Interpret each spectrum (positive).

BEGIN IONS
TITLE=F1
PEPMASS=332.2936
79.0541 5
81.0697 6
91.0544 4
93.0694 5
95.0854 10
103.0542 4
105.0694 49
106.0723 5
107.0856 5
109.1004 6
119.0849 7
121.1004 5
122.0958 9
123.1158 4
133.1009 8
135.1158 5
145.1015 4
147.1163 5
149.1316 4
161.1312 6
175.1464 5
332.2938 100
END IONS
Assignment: Tentatively phenylethylamide 331, CCCCCCCCCCCCCC(=O)NCCc1ccccc1 or a related isomer (C22H37NO, [M+H]+). Elutes at 14.6 min.
Annotated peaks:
- 79.0541 C6H7+
- 81.0697 C6H9+
- 91.0544 C7H7+
- 93.0694 C7H9+
- 95.0854 C7H11+
- 103.0542 C8H7+
- 105.0694 C8H9+
- 107.0856 C8H11+
- 109.1004 C8H13+
- 119.0849 C9H11+
- 121.1004 C9H13+
- 122.0958 C8H12N+
- 123.1158 C9H15+
- 133.1009 C10H13+
- 135.1158 C10H15+
- 145.1015 C11H13+
- 147.1163 C11H15+
- 149.1316 C11H17+
- 161.1312 C12H17+
- 332.2938 C22H38NO+ (precursor)
Structure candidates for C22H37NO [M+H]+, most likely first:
- phenylethylamide 331, CCCCCCCCCCCCCC(=O)NCCc1ccccc1: 0.21
- other: 0.79

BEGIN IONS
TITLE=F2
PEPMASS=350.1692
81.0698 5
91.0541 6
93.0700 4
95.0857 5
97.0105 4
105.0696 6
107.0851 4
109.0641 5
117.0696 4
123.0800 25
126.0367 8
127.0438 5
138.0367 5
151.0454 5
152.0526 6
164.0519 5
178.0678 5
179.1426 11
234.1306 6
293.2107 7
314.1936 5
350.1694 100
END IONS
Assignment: Neutral losses: HCl to 314.1936. Low-mass fragments fit 117.0696 C9H9+, 107.0851 C8H11+, 105.0696 C8H9+, 95.0857 C7H11+, 93.0700 C7H9+, 91.0541 C7H7+, 81.0698 C6H9+. Often a marker: 91.0541 (benzyl or tropylium); isomers are possible. Elutes at 14.6 min.

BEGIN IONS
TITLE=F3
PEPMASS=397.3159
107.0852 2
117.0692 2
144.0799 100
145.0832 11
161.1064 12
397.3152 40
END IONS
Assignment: Low-mass fragments fit 161.1064 C10H13N2+, 144.0799 C10H10N+. Tentative formulas, best first: C21H41N4O3+ (score 0.37, explains 93%). Elutes at 14.7 min.

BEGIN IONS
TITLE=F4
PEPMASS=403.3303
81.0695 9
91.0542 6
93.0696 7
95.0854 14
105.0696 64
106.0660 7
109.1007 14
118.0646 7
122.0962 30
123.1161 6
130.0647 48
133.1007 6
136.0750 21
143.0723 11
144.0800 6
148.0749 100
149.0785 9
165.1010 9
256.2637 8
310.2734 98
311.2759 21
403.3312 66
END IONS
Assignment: Best ion formula, uncertain: C25H43N2O2+. This ion alone may not settle the call. Elutes at 14.7 min.
Annotated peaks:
- 81.0695 C6H9+
- 91.0542 C7H7+
- 93.0696 C7H9+
- 95.0854 C7H11+
- 105.0696 C8H9+
- 109.1007 C8H13+
- 118.0646 C8H8N+
- 122.0962 C8H12N+
- 123.1161 C9H15+
- 130.0647 C9H8N+
- 133.1007 C10H13+
- 136.0750 C8H10NO+
- 143.0723 C10H9N+•
- 144.0800 C10H10N+
- 148.0749 C9H10NO+
- 165.1010 C9H13N2O+
- 256.2637 C16H34NO+
- 310.2734 C19H36NO2+
- 403.3312 C25H43N2O2+ (precursor)

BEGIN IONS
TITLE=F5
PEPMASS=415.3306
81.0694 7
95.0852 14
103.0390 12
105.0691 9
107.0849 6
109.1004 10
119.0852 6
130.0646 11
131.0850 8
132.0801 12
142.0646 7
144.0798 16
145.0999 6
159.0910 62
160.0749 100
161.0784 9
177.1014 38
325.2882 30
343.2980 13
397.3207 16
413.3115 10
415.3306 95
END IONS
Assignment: Likely C16 0 N-Acyl Serotonin, CCCCCCCCCCCCCCCC(=O)NCCc1c[nH]c2ccc(O)cc12 or a close isomer (C26H42N2O2, [M+H]+). Likely class: Indoles and derivatives. Elutes at 14.8 min.
Annotated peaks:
- 81.0694 C6H9+
- 95.0852 C7H11+
- 105.0691 C8H9+
- 107.0849 C8H11+
- 109.1004 C8H13+
- 119.0852 C9H11+
- 130.0646 C9H8N+
- 131.0850 C10H11+
- 132.0801 C9H10N+
- 142.0646 C10H8N+
- 144.0798 C10H10N+
- 145.0999 C11H13+
- 159.0910 C10H11N2+
- 160.0749 C10H10NO+
- 177.1014 C10H13N2O+
- 325.2882 C24H37+
- 343.2980 C24H39O+
- 397.3207 C26H41N2O+
- 415.3306 C26H43N2O2+ (precursor)
Structure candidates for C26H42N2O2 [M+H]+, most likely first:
- C16 0 N-Acyl Serotonin, CCCCCCCCCCCCCCCC(=O)NCCc1c[nH]c2ccc(O)cc12: 0.37
- N-[2-(1-hydroxyindol-3-yl)ethyl]hexadecanamide, CCCCCCCCCCCCCCCC(=O)NCCc1cn(O)c2ccccc12: 0.06
- other: 0.57

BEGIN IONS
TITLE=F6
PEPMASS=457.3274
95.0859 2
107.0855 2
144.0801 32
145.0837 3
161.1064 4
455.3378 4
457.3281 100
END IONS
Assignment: Low-mass fragments fit 161.1064 C10H13N2+, 144.0801 C10H10N+, 107.0855 C8H11+, 95.0859 C7H11+. Tentative formulas, best first: C25H41N6O2+ (score 0.09, explains 87%). Elutes at 14.8 min.

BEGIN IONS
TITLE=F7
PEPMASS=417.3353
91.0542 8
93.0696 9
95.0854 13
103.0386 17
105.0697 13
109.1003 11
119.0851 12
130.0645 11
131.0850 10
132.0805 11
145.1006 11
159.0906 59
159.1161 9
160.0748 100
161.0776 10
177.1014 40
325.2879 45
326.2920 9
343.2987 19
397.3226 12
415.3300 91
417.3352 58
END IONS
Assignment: Best ion formula, uncertain: C27H45O3+. Some main peaks are unassigned, so the spectrum may be mixed. Elutes at 14.8 min.

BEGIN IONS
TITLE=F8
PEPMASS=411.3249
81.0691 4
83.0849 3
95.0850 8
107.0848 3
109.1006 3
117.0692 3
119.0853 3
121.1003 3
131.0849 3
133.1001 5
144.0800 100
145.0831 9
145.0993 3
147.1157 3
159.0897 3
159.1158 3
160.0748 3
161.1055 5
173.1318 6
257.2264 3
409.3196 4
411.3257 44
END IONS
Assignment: The ion is C28H43O2+. This scan alone may not settle the call. Some main peaks are unassigned, so the spectrum may be mixed. Elutes at 14.9 min.

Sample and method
Organism: Callyspongia (sponge)
Setting: Solomon Islands
Method: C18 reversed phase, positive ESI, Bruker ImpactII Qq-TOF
Extract: dichloromethane-methanol (1:1)
Material: frozen sponge tissue
Study: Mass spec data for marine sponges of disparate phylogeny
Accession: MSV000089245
